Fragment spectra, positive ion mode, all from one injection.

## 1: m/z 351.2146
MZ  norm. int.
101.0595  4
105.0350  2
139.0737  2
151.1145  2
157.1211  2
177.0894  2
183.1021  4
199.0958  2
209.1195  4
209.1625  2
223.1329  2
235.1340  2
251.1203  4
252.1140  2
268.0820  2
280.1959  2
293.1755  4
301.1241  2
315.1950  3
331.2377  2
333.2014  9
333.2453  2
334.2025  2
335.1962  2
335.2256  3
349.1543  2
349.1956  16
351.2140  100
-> The ion is C20H31O5+. This scan alone may not settle the call. RT = 242 s

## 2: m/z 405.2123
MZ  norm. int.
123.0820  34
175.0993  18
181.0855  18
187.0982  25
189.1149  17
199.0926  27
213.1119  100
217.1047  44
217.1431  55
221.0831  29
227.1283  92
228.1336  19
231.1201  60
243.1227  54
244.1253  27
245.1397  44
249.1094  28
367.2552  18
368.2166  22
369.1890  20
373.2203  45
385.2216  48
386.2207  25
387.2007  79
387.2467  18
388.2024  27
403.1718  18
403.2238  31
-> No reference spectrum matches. No confident formula. Neutral losses: H2O to 387.2007, 2 H2O to 369.1890. RT = 242 s

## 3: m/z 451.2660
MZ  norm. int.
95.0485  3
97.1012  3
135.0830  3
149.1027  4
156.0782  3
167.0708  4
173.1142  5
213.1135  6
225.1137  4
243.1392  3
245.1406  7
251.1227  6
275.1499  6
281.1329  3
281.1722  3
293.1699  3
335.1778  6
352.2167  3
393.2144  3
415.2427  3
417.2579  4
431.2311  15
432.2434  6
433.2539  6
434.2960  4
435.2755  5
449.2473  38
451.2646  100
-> Tentative composition C23H40NaO7+. RT = 243 s

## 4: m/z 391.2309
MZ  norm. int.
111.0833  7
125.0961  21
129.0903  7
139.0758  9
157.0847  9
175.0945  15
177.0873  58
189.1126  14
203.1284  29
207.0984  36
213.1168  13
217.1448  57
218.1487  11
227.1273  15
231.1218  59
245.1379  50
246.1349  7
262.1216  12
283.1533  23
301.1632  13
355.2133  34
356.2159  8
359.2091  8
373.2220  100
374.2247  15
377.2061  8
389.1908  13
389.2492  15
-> Tentative composition C15H31N6O6+. This scan alone may not settle the call. Estimated probability 0.78. RT = 243 s.
Peaks:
125.0961 = C8H13O+
129.0903 = C7H13O2+
139.0758 = C8H11O2+
231.1218 = C11H19O5+
283.1533 = C13H21N3O4+•

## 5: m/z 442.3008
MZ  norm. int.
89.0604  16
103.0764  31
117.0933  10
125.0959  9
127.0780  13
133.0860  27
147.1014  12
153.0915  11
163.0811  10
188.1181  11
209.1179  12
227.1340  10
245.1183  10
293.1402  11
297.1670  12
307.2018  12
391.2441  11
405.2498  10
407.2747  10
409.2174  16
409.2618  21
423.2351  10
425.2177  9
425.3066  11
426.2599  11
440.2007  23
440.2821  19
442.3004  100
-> The ion is C20H44NO9+. This scan alone may not settle the call. RT = 244 s

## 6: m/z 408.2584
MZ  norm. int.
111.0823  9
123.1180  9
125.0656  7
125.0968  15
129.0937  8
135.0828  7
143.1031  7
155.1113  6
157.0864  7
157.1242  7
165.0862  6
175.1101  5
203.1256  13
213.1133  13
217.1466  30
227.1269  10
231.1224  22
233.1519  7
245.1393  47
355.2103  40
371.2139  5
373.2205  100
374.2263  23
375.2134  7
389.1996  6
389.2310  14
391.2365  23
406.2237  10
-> Tentative composition C19H38NO8+. This scan alone may not settle the call. Estimated probability 0.89. RT = 245 s.
Peaks:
125.0968 = C8H13O+
157.0864 = C8H13O3+
213.1133 = C11H17O4+
217.1466 = C14H19NO+•
231.1224 = C11H19O5+
245.1393 = C12H21O5+
355.2103 = C19H31O6+ loss of 2 H2O + NH3
373.2205 = C19H33O7+ loss of H2O + NH3

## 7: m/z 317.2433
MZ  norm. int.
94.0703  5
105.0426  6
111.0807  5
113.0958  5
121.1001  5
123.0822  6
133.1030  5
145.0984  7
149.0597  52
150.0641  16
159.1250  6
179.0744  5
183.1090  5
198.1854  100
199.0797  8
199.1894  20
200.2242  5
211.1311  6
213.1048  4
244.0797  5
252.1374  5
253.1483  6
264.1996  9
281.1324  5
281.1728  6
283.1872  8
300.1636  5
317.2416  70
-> Likely 2-[2-(decanoylamino)ethyl-(2-hydroxyethyl)amino]acetic acid, CCCCCCCCCC(=O)NCCN(CCO)CC(=O)O (C16H32N2O4, [M+H]+). This scan alone may not settle the call. Estimated probability 0.72. RT = 245 s.
Peaks:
111.0807 = C7H11O+
113.0958 = C7H13O+
121.1001 = C9H13+
149.0597 = C9H9O2+
198.1854 = C12H24NO+
317.2416 = C16H33N2O4+ (precursor)
Chance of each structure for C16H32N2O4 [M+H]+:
2-[2-(decanoylamino)ethyl-(2-hydroxyethyl)amino]acetic acid, CCCCCCCCCC(=O)NCCN(CCO)CC(=O)O 0.72
not listed 0.28

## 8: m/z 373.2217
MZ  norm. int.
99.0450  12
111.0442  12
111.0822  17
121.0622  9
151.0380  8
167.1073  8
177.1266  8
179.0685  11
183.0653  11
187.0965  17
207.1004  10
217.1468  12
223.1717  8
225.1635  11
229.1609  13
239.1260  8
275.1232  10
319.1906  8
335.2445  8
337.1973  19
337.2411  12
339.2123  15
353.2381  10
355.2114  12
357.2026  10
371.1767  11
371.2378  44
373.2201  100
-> The ion is C19H33O7+. This ion alone may not settle the call. RT = 246 s

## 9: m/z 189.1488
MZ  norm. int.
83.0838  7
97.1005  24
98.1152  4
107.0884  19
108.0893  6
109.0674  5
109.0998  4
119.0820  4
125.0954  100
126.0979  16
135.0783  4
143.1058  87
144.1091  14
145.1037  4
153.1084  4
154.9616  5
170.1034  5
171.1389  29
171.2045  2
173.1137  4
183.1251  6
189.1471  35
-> Ion C10H21O3+, likely [M+H]+ of C10H20O3; structure open. This scan alone may not settle the call. Estimated probability 0.92. RT = 246 s.
Peaks:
97.1005 = C7H13+ loss of C3H8O3
125.0954 = C8H13O+ loss of C2H8O2
143.1058 = C8H15O2+ loss of C2H6O
171.1389 = C10H19O2+ loss of H2O
189.1471 = C10H21O3+ (precursor)

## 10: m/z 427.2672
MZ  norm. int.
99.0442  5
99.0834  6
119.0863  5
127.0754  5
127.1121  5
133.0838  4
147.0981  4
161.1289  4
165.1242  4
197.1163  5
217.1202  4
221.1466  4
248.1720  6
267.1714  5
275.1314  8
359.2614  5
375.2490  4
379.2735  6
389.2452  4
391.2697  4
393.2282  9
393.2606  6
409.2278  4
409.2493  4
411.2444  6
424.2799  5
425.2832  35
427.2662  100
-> Tentative composition C23H39O7+. This scan alone may not settle the call. RT = 249 s

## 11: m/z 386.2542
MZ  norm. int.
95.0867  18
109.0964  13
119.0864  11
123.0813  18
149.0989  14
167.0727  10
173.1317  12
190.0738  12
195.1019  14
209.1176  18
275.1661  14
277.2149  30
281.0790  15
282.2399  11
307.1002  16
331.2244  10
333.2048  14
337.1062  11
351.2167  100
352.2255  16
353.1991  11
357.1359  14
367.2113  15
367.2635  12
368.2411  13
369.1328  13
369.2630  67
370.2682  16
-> Tentative composition C20H36NO6+. RT = 249 s

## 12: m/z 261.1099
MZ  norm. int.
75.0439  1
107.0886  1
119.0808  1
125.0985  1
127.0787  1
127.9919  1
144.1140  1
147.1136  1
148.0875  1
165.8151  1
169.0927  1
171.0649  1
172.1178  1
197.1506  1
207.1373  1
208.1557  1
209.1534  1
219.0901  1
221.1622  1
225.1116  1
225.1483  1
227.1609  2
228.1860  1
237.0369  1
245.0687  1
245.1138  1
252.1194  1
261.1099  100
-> Tentative composition C13H18NaO4+. This scan alone may not settle the call. RT = 250 s

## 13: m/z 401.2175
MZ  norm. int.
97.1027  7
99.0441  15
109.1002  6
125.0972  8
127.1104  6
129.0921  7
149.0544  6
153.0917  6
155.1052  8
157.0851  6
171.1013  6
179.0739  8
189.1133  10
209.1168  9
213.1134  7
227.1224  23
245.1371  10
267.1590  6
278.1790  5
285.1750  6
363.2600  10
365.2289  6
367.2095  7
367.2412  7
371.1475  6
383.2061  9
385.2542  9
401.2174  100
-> Tentative composition C20H33O8+. This scan alone may not settle the call. RT = 256 s

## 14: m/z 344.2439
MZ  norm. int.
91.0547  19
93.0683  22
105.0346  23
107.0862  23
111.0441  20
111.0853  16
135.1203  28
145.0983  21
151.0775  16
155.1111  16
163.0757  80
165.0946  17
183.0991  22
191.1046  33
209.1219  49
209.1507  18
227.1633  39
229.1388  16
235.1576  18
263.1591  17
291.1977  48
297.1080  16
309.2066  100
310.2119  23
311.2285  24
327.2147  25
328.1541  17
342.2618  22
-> Tentative composition C18H34NO5+. RT = 257 s

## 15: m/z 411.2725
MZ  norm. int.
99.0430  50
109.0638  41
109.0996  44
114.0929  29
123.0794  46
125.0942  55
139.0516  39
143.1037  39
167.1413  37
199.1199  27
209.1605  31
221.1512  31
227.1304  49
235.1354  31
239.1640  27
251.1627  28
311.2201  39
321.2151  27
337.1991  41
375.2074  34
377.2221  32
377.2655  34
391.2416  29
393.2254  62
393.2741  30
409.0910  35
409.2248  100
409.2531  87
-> Tentative composition C23H39O6+. This scan alone may not settle the call. Much of the strong signal is not assigned to this ion. RT = 257 s

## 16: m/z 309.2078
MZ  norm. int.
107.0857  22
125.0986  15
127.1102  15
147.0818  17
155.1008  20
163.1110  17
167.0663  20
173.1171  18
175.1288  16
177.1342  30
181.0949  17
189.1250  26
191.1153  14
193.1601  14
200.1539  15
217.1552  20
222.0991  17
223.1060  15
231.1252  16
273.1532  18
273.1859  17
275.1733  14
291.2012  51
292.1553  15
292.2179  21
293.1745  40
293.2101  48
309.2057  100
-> The ion is C18H29O4+. This scan alone may not settle the call. Much of the strong signal is not assigned to this ion. RT = 257 s

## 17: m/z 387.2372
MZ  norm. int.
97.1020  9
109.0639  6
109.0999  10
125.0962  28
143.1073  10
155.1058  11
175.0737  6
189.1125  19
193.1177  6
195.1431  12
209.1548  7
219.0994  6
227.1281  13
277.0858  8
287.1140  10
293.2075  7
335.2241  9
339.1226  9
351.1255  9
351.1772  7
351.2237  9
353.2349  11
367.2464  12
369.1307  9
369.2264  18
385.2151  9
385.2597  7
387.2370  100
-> Tentative composition C20H35O7+. This scan alone may not settle the call. RT = 260 s

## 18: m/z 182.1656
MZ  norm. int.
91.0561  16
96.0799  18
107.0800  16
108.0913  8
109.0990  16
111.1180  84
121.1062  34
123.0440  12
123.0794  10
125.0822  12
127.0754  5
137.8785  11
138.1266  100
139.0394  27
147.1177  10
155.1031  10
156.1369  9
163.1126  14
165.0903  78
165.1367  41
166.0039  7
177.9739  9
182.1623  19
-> Tentative composition C10H20N3+. RT = 262 s

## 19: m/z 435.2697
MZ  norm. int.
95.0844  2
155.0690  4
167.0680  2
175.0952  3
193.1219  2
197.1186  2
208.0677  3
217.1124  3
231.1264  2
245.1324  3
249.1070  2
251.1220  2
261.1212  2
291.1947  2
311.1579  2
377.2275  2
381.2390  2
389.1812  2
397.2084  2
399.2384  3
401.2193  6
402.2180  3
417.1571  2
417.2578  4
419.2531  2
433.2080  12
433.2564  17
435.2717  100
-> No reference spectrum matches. No confident formula. Neutral losses: H2O to 417.2578, 3 H2O to 381.2390. RT = 262 s

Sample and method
Study organism: Homo sapiens
MS platform: maXis
Preparation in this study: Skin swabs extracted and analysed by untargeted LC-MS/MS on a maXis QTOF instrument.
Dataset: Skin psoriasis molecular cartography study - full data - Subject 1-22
